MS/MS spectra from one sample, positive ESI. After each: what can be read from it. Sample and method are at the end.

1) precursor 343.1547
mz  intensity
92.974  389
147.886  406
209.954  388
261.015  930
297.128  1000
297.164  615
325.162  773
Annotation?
Tentative composition C20H23O5+. This ion alone may not settle the call. Retention time: 5.3 min.

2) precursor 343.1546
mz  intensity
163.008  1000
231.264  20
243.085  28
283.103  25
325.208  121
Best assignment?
Tentative composition C20H23O5+. A better scan would help confirm this. Much of the strong signal is not assigned to this ion. Retention time: 5.4 min.

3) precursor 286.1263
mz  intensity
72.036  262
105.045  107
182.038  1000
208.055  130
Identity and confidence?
Ion formula C17H20NOS+; adduct and structure open. A better scan would help confirm this. Much of the strong signal is not assigned to this ion. Retention time: 5.4 min.

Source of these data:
Organism or sample type: Homo sapiens
Mass spectrometer: LTQ Orbitrap Velos
Study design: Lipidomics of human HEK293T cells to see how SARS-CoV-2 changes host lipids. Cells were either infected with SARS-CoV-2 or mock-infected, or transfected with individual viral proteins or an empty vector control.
Run details: strain: HEK293T-ACE2; material: cells; treatment: SARS-CoV-2 infection (USA-WA1/2020)
Title: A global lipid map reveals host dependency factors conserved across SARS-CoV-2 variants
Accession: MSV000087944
